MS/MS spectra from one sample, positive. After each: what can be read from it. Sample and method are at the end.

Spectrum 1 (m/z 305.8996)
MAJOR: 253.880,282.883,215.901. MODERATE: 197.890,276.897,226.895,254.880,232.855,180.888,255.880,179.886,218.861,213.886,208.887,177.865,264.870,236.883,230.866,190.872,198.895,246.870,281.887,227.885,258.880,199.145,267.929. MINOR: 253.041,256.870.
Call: Reads as inorganic or metal-containing ion. A better scan would help confirm this. Confidence 0.78. tR 10.3 min.

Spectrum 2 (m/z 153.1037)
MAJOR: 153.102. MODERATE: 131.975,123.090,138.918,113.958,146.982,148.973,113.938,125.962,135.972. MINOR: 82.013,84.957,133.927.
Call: Tentative composition C8H13N2O+. A better scan would help confirm this. tR 10.6 min.

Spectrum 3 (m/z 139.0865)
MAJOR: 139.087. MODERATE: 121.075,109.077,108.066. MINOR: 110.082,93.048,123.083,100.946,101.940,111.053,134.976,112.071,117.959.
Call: Mass differences fit H2O to 121.075. Peaks explained: 121.075 C7H9N2+, 109.077 C6H9N2+. Tentative composition C7H11N2O+. tR 11.0 min.

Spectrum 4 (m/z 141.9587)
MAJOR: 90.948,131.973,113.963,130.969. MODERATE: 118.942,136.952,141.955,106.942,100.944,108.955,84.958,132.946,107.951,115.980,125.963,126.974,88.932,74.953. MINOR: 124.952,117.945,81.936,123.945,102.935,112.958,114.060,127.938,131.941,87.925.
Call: Reads as inorganic or metal-containing ion. Confidence 0.80. tR 10.2 min.

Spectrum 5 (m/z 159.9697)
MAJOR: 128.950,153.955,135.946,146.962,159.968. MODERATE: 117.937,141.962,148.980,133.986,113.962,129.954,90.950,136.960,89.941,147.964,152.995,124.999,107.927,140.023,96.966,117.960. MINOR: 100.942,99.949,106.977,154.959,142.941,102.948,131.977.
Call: Reads as inorganic or metal-containing ion. Confidence 0.80. tR 10.8 min.

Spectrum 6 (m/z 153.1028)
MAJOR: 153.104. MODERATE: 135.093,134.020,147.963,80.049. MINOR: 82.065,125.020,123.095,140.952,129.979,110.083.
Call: Tentative composition C8H13N2O+. tR 11.1 min.

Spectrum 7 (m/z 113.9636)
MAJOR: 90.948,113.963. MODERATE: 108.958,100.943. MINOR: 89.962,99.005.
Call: Reads as inorganic or metal-containing ion. Confidence 0.80. tR 10.2 min.

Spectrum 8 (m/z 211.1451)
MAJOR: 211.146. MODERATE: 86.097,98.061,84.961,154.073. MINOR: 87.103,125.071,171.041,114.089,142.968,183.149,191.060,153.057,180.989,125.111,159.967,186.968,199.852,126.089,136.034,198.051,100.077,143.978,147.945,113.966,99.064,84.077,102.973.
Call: Mass differences fit CO to 183.149. Tentative composition C11H19N2O2+. tR 10.3 min.

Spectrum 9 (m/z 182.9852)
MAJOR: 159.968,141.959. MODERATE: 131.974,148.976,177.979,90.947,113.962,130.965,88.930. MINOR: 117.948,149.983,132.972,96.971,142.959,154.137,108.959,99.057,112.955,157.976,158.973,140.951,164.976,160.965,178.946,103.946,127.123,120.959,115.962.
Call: Reads as inorganic or metal-containing ion. A better scan would help confirm this. Confidence 0.78. tR 10.7 min.

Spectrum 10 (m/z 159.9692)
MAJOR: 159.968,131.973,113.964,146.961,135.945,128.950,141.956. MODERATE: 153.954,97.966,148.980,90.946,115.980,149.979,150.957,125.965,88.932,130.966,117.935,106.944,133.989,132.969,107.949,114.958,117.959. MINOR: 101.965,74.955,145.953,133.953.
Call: Reads as inorganic or metal-containing ion. Confidence 0.80. tR 10.2 min.

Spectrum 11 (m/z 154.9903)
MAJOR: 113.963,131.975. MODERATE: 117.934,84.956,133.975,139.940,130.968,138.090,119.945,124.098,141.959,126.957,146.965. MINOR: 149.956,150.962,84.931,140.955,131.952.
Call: Reads as inorganic or metal-containing ion. A better scan would help confirm this. Confidence 0.78. tR 10.3 min.

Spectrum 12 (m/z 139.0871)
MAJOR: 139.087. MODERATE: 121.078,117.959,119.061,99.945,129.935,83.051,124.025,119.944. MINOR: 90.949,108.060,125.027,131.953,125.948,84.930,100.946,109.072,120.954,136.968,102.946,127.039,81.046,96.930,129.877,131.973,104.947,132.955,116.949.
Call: The ion is C7H11N2O+. A better scan would help confirm this. tR 10.4 min.

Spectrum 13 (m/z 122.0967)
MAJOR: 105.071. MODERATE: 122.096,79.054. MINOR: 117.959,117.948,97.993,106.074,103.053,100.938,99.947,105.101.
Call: Mass differences fit NH3 to 105.071. The ion is C8H12N+. A better scan would help confirm this. Confidence 0.98. tR 10.9 min.

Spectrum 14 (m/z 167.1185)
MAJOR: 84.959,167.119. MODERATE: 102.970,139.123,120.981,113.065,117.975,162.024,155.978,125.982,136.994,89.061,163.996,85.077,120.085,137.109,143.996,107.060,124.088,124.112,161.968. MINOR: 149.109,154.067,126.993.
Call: Mass differences fit CO to 139.123. Tentative composition C9H15N2O+. A better scan would help confirm this. Much of the strong signal is not assigned to this ion. tR 11.1 min.

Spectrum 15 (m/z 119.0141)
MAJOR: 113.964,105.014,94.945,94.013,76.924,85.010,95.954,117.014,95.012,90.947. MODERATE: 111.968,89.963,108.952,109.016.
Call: Reads as inorganic or metal-containing ion. A better scan would help confirm this. Confidence 0.70. tR 10.3 min.

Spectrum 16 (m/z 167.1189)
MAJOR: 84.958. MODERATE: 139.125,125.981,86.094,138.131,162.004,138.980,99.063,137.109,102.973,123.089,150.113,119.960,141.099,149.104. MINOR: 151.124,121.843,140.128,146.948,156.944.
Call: Tentative composition C9H15N2O+. A better scan would help confirm this. Much of the strong signal is not assigned to this ion. tR 10.7 min.

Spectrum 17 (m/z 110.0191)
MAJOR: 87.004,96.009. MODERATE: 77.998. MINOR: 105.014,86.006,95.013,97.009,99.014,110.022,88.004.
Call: Likely magnesium adduct ion: MgC2H7O2Na+. Confidence 0.81. tR 10.4 min.

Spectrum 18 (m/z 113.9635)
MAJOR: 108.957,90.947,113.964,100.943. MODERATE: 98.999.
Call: Likely iron adduct ion: FeC2H4NO+. Confidence 0.95. tR 10.7 min.

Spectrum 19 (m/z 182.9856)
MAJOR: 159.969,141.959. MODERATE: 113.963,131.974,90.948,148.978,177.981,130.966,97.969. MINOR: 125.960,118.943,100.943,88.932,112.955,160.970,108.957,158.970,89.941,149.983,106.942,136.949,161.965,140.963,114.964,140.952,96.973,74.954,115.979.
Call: Reads as inorganic or metal-containing ion. Confidence 0.80. tR 10.2 min.

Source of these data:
MS platform: maXis 4G
Run type: blank
Data set: AMG Bloom Attack
Accession: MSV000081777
